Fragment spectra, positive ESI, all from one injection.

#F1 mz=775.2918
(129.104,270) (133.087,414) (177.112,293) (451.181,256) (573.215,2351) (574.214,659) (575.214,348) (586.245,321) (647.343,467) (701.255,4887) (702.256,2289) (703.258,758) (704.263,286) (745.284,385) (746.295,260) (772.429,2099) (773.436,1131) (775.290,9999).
Tentative composition C37H48N6NaO7S2+. Confidence 0.73. Retention time: 4.9 min.
Possible structures for C37H48N6O7S2 [M+Na]+ (probability): CC(C)C(NC(=O)N(C)Cc1csc(C(C)(O)CO)n1)C(=O)NC(Cc1ccccc1)CC(O)C(Cc1ccccc1)NC(=O)OCc1cncs1: 0.38; CC(C)C(NC(=O)N(C)Cc1csc(C(C)(C)OO)n1)C(=O)NC(Cc1ccccc1)CC(O)C(Cc1ccccc1)NC(=O)OCc1cncs1: 0.28; none of these: 0.34
Fragment ions: 775.290: precursor; 745.284: C36H46N6NaO6S2+ (CH2O lost); 129.104: C6H13N2O+

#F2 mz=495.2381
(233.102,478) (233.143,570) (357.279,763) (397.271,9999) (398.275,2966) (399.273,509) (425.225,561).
[M+Na]+ of C24H40O7S; probably Ursodeoxycholic acid 3-sulfate, CC(CCC(=O)O)C1CCC2C3C(O)CC4CC(OS(=O)(=O)O)CCC4(C)C3CCC12C or a near isomer. Likely class: Steroids and steroid derivatives. Confidence 0.74. Retention time: 5.0 min.
Possible structures for C24H40O7S [M+Na]+ (probability): CC(CCC(=O)O)C1CCC2C3CCC4CC(OS(=O)(=O)O)CCC4(C)C3CC(O)C12C: 0.10; deoxycholic acid 12-sulfate, CC(CCC(=O)O)C1CCC2C3CCC4CC(O)CCC4(C)C3CC(OS(=O)(=O)O)C12C: 0.05; Ursodeoxycholic acid 3-sulfate, CC(CCC(=O)O)C1CCC2C3C(O)CC4CC(OS(=O)(=O)O)CCC4(C)C3CCC12C: 0.04; none of these: 0.81
Fragment ions: 397.271: C24H38NaO3+ (H2O4S lost); 357.279: C22H38NaO2+

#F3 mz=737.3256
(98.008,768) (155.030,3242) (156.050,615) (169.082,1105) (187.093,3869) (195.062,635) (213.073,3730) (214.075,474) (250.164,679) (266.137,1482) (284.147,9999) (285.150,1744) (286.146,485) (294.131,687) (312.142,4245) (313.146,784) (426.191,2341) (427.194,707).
C37H49N6O6S2+; most likely C37H48N6O6S2 as [M+H]+. No structure assigned. Confidence 0.72. Retention time: 5.3 min.
Possible structures for C37H48N6O6S2 [M+H]+ (probability): Hydroxy Ritonavir, CC(C)C(NC(=O)N(C)Cc1csc(C(C)(C)O)n1)C(=O)NC(Cc1ccccc1)CC(O)C(Cc1ccccc1)NC(=O)OCc1cncs1: 0.30; none of these: 0.70
Fragment ions: 169.082: C4H13N2O5+; 155.030: C2H7N2O6+; 98.008: C4H4NS+

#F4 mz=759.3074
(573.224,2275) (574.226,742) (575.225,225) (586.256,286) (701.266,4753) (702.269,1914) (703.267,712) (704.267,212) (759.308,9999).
Tentative composition C37H48N6NaO6S2+. Retention time: 5.3 min.

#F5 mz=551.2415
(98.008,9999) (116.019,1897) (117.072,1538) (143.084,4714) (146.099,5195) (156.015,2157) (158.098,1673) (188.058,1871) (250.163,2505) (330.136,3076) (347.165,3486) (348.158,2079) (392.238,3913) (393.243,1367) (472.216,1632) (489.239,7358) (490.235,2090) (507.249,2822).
Mass differences fit CO2 to 507.249. Low-mass fragments fit 158.098 C11H12N+. No confident formula. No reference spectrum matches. Retention time: 5.4 min.

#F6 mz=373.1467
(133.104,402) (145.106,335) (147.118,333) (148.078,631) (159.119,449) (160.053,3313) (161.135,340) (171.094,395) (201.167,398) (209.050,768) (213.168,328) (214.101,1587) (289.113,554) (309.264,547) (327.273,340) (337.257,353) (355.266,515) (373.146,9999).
Low-mass fragments fit 159.119 C12H15+, 147.118 C11H15+. No confident formula. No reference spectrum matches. Retention time: 5.4 min.

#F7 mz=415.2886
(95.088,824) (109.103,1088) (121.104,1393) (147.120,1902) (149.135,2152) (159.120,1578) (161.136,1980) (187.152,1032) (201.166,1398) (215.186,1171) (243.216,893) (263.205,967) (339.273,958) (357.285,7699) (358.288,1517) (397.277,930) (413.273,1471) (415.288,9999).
Mass differences fit H2O to 397.277. Low-mass fragments fit 109.103 C8H13+. Formula candidates: C23H43O4S+, score 0.33; C24H36FN4O+, score 0.10. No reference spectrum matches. Retention time: 5.5 min.

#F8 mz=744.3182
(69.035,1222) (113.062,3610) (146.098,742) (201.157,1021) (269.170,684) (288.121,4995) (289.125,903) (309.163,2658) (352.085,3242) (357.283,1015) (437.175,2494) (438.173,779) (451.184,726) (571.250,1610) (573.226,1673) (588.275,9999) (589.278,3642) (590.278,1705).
Low-mass fragments fit 146.098 C10H12N+. No confident formula. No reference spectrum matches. Retention time: 5.6 min.

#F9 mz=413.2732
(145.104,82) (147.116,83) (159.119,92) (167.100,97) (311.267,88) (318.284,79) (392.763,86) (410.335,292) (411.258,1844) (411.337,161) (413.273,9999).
Tentative composition C26H37O4+. This scan alone may not settle the call. Retention time: 5.6 min.

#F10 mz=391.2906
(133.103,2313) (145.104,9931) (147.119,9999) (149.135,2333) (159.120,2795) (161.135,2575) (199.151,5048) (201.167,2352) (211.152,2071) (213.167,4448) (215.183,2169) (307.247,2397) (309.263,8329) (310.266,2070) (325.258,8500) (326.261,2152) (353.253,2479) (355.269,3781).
Mass differences fit 2 H2O to 355.269. Low-mass fragments fit 149.135 C11H17+. No confident formula. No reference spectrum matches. Retention time: 5.7 min.

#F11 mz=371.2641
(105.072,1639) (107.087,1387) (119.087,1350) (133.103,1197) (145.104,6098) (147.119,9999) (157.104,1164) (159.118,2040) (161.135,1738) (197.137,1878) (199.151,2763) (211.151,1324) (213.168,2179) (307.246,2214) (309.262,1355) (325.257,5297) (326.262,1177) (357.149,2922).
Mass differences fit CH2O2 to 325.257, CH2O2 + H2O to 307.246. Low-mass fragments fit 159.118 C12H15+, 119.087 C9H11+, 107.087 C8H11+. No confident formula. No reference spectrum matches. Retention time: 5.7 min.

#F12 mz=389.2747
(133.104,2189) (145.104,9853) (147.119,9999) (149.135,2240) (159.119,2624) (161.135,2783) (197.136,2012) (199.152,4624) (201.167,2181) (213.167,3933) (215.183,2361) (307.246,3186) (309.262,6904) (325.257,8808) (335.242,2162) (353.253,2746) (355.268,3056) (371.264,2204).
Mass differences fit H2O to 371.264, 2 H2O to 353.253, 3 H2O to 335.242, CH2O2 + H2O to 325.257. No confident formula. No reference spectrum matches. Retention time: 5.7 min.

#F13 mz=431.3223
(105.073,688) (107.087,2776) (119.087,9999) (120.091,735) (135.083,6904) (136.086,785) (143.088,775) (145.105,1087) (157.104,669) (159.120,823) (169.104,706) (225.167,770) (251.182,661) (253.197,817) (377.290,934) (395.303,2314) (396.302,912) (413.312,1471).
Mass differences fit H2O to 413.312, 2 H2O to 395.303. Low-mass fragments fit 119.087 C9H11+, 107.087 C8H11+. No confident formula. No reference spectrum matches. Retention time: 5.7 min.

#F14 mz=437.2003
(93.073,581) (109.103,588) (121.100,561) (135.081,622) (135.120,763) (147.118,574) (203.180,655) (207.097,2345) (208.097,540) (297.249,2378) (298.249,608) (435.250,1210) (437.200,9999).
Low-mass fragments fit 147.118 C11H15+, 109.103 C8H13+. No confident formula. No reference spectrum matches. Retention time: 5.7 min.

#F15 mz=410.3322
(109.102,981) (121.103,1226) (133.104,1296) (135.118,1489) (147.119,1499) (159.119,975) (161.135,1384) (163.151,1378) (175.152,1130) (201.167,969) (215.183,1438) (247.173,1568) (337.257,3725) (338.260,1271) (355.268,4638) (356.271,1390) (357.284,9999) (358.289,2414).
Low-mass fragments fit 135.118 C10H15+, 121.103 C9H13+, 109.102 C8H13+. No confident formula. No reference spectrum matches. Retention time: 6.0 min.

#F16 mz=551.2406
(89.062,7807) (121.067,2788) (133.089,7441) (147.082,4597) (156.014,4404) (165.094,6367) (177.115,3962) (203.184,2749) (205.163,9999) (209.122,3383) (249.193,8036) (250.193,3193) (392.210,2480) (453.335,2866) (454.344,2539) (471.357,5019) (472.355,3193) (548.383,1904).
No confident formula. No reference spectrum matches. Retention time: 6.1 min.

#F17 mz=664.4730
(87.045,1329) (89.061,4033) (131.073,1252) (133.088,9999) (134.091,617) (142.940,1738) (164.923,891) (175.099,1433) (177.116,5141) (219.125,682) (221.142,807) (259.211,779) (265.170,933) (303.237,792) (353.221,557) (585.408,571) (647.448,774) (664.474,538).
Tentative composition C34H66NO11+. Confidence 0.69. Retention time: 6.1 min.
Fragment ions: 219.125: C10H19O5+; 89.061: C4H9O2+; 87.045: C4H7O2+

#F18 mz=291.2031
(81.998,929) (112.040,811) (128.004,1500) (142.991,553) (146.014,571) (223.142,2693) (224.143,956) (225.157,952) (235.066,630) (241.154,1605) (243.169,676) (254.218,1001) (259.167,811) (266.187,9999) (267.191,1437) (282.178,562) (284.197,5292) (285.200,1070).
Mass differences fit C5H8 to 223.142. Low-mass fragments fit 112.040 C5H6NO2+. No confident formula. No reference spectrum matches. Retention time: 6.3 min.

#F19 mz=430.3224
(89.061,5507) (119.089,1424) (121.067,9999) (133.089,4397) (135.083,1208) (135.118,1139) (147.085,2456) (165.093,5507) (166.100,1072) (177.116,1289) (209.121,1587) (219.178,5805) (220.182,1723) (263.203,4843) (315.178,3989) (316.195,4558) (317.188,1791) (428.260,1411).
Low-mass fragments fit 135.118 C10H15+, 89.061 C4H9O2+. Commonly read as 89.061 (polyethylene glycol unit), though other structures fit. No confident formula. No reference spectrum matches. Retention time: 6.4 min.

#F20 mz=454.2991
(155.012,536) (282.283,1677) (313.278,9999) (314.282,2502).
The ion is C21H45NO7P+. Much of the strong signal is not assigned to this ion. Retention time: 6.4 min.

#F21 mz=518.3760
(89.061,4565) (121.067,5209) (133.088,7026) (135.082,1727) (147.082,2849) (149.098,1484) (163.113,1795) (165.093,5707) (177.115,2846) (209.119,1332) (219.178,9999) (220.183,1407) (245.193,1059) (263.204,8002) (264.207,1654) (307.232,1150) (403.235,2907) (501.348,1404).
Mass differences fit NH3 to 501.348. Low-mass fragments fit 89.061 C4H9O2+. Commonly read as 89.061 (polyethylene glycol unit), though other structures fit. No confident formula. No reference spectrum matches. Retention time: 6.4 min.

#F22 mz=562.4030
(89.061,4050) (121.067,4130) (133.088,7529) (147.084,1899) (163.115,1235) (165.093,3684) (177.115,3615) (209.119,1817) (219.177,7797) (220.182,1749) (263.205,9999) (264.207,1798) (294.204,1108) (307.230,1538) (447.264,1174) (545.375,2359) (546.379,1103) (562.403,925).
Mass differences fit NH3 to 545.375. Low-mass fragments fit 89.061 C4H9O2+. Commonly read as 89.061 (polyethylene glycol unit), though other structures fit. No confident formula. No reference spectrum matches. Retention time: 6.4 min.

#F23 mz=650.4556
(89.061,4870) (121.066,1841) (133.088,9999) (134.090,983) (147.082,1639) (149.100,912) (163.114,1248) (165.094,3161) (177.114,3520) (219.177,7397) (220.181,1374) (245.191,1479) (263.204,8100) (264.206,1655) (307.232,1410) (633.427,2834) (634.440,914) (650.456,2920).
C33H64NO11+; most likely C33H60O11 as [M+NH4]+. No structure assigned. This scan alone may not settle the call. Confidence 0.80. Retention time: 6.4 min.
Fragment ions: 650.456: precursor; 633.427: C33H61O11+ (NH3 lost); 245.191: C17H25O+; 219.177: C15H23O+; 177.114: C8H17O4+; 147.082: C10H11O+; 133.088: C6H13O3+; 121.066: C8H9O+; 89.061: C4H9O2+

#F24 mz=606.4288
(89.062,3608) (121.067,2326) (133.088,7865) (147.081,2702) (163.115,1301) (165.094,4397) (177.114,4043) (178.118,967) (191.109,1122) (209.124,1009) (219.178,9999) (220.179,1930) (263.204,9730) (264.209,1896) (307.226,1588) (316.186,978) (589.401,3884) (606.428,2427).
C31H60NO10+; most likely C31H56O10 as [M+NH4]+. No structure assigned. This scan alone may not settle the call. Confidence 0.91. Retention time: 6.4 min.
Possible structures for C31H56O10 [M+NH4]+ (probability): CCCCCCCc1ccc(OCCOCCOCCOCCOCCOCCOCCOCCOCCO)cc1 (in silico): 0.17; none of these: 0.83
Fragment ions: 606.428: precursor; 589.401: C31H57O10+ (NH3 lost); 307.226: C19H31O3+; 263.204: C17H27O2+; 177.114: C8H17O4+; 147.081: C10H11O+; 133.088: C6H13O3+; 89.062: C4H9O2+

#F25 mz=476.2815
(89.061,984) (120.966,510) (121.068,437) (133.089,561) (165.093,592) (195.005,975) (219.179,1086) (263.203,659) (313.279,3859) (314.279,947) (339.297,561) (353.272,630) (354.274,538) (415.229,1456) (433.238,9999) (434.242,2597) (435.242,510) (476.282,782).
Probably LPE 16:0, C21H44NO7P, as [M+Na]+. Confidence 0.74. Retention time: 6.4 min.
Fragment ions: 476.282: precursor; 433.238: C19H39NaO7P+ (C2H5N lost); 165.093: C10H13O2+; 89.061: C4H9O2+

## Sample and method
Organism or sample type: Homo sapiens
Acquired on: maXis
Preparation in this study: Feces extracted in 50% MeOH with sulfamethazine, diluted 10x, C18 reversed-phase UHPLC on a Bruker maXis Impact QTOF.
Sample: method: C18 RP-UHPLC, Bruker maXis Impact; extract: 50% methanol; material: feces; treatment: with buffer; clinical group: HIV infection with opioid and methamphetamine addiction
Title: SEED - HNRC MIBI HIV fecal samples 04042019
Keywords: CMI, SEED, HIV, fecal, Human
